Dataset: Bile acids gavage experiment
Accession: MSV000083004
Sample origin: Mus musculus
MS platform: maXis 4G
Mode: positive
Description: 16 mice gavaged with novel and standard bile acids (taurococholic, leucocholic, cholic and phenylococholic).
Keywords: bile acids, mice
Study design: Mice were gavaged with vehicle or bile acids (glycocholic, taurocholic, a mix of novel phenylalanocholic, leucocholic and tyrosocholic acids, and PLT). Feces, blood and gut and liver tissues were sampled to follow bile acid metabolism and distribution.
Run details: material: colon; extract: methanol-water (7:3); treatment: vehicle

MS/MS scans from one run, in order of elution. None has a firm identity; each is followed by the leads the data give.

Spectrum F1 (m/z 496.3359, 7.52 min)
496.3423 [9][C24H51NO7P+ (precursor)]  493.3086 [6]  356.3232 [20]  355.3197 [100][C22H43O3+]  325.3207 [8]  324.3239 [22]  321.3367 [10]  313.2680 [6]  207.0999 [6]  185.0750 [10]  184.0730 [89][C5H15NO4P+]  173.0238 [6]  135.1144 [5]  126.0141 [6]  124.9964 [9]  123.1171 [8][C9H15+]  109.1003 [5][C8H13+]  104.1058 [26]  99.0470 [5]  98.9891 [10]  95.0879 [6]  86.0971 [17][C5H12N+]
-> Ion formula C24H51NO7P+; adduct and structure open. A better scan would help confirm this. Confidence 0.97.

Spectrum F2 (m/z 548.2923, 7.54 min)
548.2911 [26][C24H48NNaO9P+ (precursor)]  488.2803 [6]  487.2798 [13][C23H45NaO7P+]  462.2626 [39]  461.2594 [100]  444.2529 [8]  443.2533 [29][C21H41NaO6P+]  381.2931 [11]  367.3196 [6][C23H43O3+]  342.3079 [25]  341.3034 [99][C21H41O3+]  285.2736 [8]  207.9964 [88]  195.0038 [44]  189.9860 [9]  184.0722 [94]  176.9907 [11]  146.9789 [8]  125.0019 [7]  120.9680 [13][C2H2O4P+]  104.1079 [28][C5H14NO+]  95.0879 [6]
-> Ion formula C24H48NNaO9P+; adduct and structure open. Class: Glycerophospholipids. Confidence 1.00.

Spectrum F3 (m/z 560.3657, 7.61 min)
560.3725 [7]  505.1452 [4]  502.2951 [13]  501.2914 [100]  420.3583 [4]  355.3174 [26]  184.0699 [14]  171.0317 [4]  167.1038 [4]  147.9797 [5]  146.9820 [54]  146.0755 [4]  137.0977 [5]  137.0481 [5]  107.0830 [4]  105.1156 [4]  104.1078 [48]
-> Ion formula C27H56NNaO7P+; adduct and structure open.

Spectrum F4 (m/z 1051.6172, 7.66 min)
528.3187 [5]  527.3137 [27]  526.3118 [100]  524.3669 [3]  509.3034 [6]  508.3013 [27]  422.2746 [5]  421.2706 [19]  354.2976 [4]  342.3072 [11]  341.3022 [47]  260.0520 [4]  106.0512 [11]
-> Best ion formula, uncertain: C48H97N2O18P2+. A better scan would help confirm this. Some main peaks are unassigned, so the spectrum may be mixed.

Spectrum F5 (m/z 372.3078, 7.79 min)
263.2345 [33]  245.2254 [13][C18H29+]  175.1472 [25][C13H19+]  161.1328 [19][C12H17+]  148.1228 [12]  147.1169 [29][C11H15+]  137.1321 [22][C10H17+]  135.1179 [35]  133.1017 [34][C10H13+]  123.1166 [38][C9H15+]  121.1026 [17]  119.0856 [33][C9H11+]  111.0829 [10]  109.1009 [65][C8H13+]  107.0860 [30][C8H11+]  105.0713 [49]  99.0800 [10][C6H11O+]  95.0867 [100]  93.0707 [35][C7H9+]  91.0554 [34]  81.0718 [41]  77.0397 [11]
-> Ion formula C21H42NO4+; adduct and structure open. Confidence 1.00.

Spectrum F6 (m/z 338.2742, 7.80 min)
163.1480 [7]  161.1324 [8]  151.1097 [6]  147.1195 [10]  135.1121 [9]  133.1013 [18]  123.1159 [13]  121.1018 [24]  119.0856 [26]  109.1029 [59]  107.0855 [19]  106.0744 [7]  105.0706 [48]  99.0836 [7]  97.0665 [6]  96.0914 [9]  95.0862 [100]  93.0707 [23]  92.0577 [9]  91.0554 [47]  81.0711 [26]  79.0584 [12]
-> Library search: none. No confident formula. By mass alone: 135.1121 C5H15N2O2+, 133.1013 C10H13+, 119.0856 C9H11+, 107.0855 C8H11+.

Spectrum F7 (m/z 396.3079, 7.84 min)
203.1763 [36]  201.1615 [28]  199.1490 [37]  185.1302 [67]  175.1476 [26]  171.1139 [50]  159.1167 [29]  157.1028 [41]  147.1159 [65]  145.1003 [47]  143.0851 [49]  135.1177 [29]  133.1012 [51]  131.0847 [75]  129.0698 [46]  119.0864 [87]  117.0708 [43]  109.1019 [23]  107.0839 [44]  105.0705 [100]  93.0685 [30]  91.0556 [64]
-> Tentatively the lipid MG 20:4 (C23H38O4, [M+NH4]+).

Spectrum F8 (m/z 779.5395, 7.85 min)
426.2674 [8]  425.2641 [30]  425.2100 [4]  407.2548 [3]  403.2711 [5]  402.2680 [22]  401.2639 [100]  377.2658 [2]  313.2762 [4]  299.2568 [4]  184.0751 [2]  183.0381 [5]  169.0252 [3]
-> Best ion formula, uncertain: C44H77NO8P+. What was isolated is the M+1 isotope of that ion.

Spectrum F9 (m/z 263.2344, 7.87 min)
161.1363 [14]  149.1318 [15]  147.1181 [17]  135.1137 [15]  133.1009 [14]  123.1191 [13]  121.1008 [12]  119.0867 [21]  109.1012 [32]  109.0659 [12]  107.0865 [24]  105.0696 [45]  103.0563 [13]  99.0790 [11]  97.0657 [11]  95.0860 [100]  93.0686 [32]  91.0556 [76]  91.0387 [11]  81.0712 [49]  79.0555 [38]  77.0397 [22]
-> Best ion formula, uncertain: C18H31O+.

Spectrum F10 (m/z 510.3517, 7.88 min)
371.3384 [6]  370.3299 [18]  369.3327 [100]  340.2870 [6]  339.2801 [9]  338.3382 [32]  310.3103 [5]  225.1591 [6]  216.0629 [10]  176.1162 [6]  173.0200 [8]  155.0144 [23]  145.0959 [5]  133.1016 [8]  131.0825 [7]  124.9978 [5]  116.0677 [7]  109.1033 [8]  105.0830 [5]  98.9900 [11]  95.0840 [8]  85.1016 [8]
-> Ion formula C25H53NO7P+; adduct and structure open.

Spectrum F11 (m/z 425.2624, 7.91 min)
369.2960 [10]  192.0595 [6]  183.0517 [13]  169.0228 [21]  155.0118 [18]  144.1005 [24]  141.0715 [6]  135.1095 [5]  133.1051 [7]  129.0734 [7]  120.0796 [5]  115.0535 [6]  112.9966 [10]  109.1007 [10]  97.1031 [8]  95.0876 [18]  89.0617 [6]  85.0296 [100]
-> Best ion formula, uncertain: C20H42O7P+. A better scan would help confirm this.

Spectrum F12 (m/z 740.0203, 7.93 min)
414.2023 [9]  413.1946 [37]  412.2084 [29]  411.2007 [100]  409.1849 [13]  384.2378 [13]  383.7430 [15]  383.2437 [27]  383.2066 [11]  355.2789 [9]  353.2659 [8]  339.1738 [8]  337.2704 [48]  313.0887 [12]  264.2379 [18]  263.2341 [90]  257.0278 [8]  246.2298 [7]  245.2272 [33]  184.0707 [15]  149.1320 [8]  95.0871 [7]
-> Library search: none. No confident formula. By mass alone: 149.1320 C11H17+.

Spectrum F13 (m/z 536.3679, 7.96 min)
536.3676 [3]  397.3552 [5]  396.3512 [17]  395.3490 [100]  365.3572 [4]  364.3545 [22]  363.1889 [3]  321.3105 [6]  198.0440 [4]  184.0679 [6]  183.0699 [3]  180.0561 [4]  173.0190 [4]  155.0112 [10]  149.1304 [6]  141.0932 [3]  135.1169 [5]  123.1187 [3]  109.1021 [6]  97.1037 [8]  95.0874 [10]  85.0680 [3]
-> Best ion formula, uncertain: C27H55NO7P+. A better scan would help confirm this.

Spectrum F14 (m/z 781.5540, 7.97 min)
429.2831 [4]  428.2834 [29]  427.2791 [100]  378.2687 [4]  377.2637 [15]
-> Best ion formula, uncertain: C44H79NO8P+. What was isolated is the M+1 isotope of that ion.

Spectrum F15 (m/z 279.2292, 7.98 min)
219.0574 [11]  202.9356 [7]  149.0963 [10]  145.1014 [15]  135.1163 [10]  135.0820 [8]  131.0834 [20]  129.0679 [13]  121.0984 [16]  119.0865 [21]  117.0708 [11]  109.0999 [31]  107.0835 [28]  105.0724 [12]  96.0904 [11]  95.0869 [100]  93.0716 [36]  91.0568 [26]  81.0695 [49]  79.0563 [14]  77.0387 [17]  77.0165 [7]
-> Ion formula C18H31O2+; adduct and structure open. A better scan would help confirm this.

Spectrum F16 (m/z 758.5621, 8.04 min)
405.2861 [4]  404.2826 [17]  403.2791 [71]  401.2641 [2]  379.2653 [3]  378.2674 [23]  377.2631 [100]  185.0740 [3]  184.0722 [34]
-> Ion formula C42H81NO8P+; adduct and structure open.

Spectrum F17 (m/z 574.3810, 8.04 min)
574.3772 [16][C28H58NNaO7P+ (precursor)]  516.3050 [40][C24H48NNaO7P+]  515.3090 [100][C25H49NaO7P+]  487.2846 [8]  466.2346 [6]  395.3443 [9]  370.3394 [9]  369.3334 [15]  311.1361 [6]  271.0420 [7]  237.1105 [6]  221.0180 [7][C5H11NaO6P+]  184.0711 [43]  179.0327 [6]  176.9909 [12]  165.0029 [9]  164.9873 [7]  146.9813 [22][C2H5NaO4P+]  105.1135 [6]  104.1060 [60][C5H14NO+]  87.1003 [8]  86.0919 [7]
-> Best ion formula, uncertain: C28H58NNaO7P+. Class: Glycerophospholipids. Confidence 0.70.

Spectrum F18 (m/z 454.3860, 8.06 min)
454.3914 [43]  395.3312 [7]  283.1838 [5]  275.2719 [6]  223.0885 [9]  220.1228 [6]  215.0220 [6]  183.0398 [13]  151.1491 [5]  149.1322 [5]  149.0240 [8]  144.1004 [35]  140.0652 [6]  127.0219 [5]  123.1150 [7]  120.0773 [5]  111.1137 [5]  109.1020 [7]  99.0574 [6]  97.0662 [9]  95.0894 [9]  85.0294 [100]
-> Ion formula C27H52NO4+; adduct and structure open.

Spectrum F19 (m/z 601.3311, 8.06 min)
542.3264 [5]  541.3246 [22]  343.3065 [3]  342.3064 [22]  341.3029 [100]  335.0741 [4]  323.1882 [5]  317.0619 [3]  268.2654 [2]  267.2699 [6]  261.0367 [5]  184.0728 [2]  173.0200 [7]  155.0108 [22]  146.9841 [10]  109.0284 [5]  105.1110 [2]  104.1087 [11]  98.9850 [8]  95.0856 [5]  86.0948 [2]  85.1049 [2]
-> Ion formula C27H54O12P+; adduct and structure open. A better scan would help confirm this.

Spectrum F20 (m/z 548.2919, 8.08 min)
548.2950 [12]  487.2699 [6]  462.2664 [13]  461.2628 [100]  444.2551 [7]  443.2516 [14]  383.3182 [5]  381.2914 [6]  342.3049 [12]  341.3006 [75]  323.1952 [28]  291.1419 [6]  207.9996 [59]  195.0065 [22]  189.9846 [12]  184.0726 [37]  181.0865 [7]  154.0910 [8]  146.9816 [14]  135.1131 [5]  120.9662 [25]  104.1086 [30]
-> Tentatively the lipid LPS 18:0 (C24H48NO9P, [M+Na]+).

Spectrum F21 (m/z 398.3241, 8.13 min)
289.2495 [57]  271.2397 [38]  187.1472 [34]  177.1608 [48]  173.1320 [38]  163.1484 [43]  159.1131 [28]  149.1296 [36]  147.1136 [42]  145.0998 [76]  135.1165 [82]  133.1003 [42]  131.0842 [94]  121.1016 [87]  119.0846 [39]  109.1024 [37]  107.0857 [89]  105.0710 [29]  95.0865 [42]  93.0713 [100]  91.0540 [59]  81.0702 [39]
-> Ion formula C23H44NO4+; adduct and structure open.

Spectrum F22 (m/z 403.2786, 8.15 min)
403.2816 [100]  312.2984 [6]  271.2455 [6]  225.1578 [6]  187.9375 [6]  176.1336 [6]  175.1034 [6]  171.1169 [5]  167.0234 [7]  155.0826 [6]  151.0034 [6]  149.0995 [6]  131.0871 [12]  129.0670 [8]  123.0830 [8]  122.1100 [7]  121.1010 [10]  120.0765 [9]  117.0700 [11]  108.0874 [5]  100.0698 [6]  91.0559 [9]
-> Best ion formula, uncertain: C23H40NaO4+. This ion alone may not settle the call.
